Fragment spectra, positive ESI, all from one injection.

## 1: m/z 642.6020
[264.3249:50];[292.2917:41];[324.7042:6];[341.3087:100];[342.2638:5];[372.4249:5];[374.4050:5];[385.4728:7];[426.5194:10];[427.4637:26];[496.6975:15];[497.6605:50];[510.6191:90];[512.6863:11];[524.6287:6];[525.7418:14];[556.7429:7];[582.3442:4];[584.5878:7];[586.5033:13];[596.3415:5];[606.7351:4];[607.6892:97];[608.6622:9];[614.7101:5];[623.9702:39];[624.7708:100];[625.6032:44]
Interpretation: Ion formula probably C39H80NO5+. Elutes at 3925 s.

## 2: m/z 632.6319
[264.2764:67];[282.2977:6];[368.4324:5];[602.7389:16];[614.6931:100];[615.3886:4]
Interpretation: Ion formula probably C42H82NO2+. A better scan would help confirm this. Some main peaks are unassigned, so the spectrum may be mixed. Elutes at 3952 s.

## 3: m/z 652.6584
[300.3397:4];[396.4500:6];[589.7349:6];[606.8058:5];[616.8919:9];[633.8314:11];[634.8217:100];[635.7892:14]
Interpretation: Likely inorganic or metal-containing ion. A better scan would help confirm this. Confidence 0.73. Elutes at 3944 s.

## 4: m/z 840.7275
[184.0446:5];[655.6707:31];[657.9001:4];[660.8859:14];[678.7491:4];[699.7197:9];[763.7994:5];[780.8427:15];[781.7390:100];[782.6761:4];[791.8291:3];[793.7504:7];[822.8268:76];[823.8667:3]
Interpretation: Ion formula probably C50H98NO8+. Some main peaks are unassigned, so the spectrum may be mixed. Elutes at 3927 s.

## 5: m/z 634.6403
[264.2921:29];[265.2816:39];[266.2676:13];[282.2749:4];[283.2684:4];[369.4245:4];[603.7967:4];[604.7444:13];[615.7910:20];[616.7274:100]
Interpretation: Ion formula probably C42H82NO2+. What was isolated is the M+2 isotope of that ion. Elutes at 3948 s.

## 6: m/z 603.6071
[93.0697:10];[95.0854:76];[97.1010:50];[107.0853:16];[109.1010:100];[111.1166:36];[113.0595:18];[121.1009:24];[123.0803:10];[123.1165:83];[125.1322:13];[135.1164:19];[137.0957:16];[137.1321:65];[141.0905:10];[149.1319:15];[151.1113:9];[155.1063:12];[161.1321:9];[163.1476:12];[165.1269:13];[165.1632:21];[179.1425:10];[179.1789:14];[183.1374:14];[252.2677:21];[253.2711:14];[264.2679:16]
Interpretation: Low-mass fragments fit 165.1632 C12H21+, 163.1476 C12H19+, 161.1321 C12H17+, 149.1319 C11H17+, 137.1321 C10H17+, 135.1164 C10H15+, 125.1322 C9H17+, 123.1165 C9H15+, 121.1009 C9H13+, 111.1166 C8H15+, 109.1010 C8H13+, 107.0853 C8H11+, 97.1010 C7H13+, 95.0854 C7H11+, 93.0697 C7H9+. Tentative formulas, best first: C41H79O2+ (score 0.46, explains 88%). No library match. Elutes at 3940 s.

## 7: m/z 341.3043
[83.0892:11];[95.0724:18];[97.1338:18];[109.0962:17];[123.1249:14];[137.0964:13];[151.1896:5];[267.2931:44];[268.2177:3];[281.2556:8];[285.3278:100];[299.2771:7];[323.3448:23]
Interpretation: The ion is C21H41O3+. A better scan would help confirm this. Elutes at 3936 s.

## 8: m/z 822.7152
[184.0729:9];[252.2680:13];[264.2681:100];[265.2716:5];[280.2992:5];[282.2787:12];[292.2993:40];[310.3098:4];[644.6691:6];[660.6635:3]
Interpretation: Tentatively the lipid HexCer 44:1;O2 (C50H97NO8, [M+H-H2O]+). Confidence 0.51. Elutes at 3928 s.
Peak assignments: 252.2680 C17H34N+; 264.2681 C18H34N+; 280.2992 C19H38N+; 282.2787 C18H36NO+; 292.2993 C20H38N+; 310.3098 C20H40NO+; 644.6691 C44H86NO+ (loss of C6H10O6)

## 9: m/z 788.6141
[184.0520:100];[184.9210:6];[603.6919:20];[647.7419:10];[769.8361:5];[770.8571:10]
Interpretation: Ion formula probably C44H87NO8P+. Likely class: Glycerophospholipids. Confidence 0.79. Elutes at 3943 s.

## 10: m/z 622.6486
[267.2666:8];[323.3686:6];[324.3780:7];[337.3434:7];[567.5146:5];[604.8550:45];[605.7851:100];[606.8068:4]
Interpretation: The ion is C41H84NO2+. A better scan would help confirm this. Elutes at 3945 s.

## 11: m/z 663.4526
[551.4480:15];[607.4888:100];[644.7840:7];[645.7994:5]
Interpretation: The ion is C42H64O4P+. A better scan would help confirm this. Some main peaks are unassigned, so the spectrum may be mixed. Elutes at 3941 s.

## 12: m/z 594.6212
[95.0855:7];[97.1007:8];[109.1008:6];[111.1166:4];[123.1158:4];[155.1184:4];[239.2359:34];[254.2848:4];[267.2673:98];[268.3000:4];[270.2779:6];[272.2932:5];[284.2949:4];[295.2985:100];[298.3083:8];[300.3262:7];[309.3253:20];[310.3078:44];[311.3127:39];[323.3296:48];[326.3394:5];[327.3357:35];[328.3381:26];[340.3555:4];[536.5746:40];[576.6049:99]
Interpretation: Low-mass fragments fit 109.1008 C8H13+, 97.1007 C7H13+, 95.0855 C7H11+. Tentative formulas, best first: C39H80NO2+ (score 0.28, explains 76%). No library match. Elutes at 3926 s.

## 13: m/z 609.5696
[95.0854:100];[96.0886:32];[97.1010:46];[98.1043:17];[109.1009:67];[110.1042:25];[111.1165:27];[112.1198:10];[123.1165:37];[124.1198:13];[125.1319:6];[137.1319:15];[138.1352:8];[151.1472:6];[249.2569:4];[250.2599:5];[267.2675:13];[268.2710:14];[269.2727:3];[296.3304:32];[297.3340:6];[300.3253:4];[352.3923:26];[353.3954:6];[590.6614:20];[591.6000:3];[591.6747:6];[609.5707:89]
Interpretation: Low-mass fragments fit 137.1319 C10H17+, 125.1319 C9H17+, 123.1165 C9H15+, 111.1165 C8H15+, 109.1009 C8H13+, 97.1010 C7H13+, 95.0854 C7H11+. No confident formula. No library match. Elutes at 3935 s.

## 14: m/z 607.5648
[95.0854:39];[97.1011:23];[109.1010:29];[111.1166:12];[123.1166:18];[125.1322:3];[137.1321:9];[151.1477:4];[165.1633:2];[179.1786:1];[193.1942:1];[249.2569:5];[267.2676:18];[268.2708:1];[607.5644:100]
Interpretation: The ion is C39H75O4+. Confidence 1.00. Elutes at 3924 s.
Peak assignments: 95.0854 C7H11+; 97.1011 C7H13+; 109.1010 C8H13+; 111.1166 C8H15+; 123.1166 C9H15+; 125.1322 C9H17+; 137.1321 C10H17+; 151.1477 C11H19+; 165.1633 C12H21+; 249.2569 C18H33+; 267.2676 C18H35O+; 607.5644 precursor

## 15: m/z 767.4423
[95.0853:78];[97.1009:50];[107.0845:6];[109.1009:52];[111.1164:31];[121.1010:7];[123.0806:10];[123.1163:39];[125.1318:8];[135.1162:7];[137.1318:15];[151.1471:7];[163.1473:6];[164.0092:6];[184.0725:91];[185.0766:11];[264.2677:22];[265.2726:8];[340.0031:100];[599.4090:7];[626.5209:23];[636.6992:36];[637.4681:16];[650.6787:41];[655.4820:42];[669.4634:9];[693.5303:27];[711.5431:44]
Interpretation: Low-mass fragments fit 125.1318 C9H17+, 121.1010 C9H13+, 111.1164 C8H15+, 109.1009 C8H13+, 97.1009 C7H13+, 95.0853 C7H11+. No confident formula. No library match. Elutes at 3928 s.

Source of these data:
Organism or sample type: Homo sapiens
Instrument: LTQ Orbitrap Velos
Sample metadata: method: lipidomics LC-MS/MS, HSST3 column, positive mode; material: primary lung fibroblasts; time: 24 h; treatment: icMERS-CoV infection
Study: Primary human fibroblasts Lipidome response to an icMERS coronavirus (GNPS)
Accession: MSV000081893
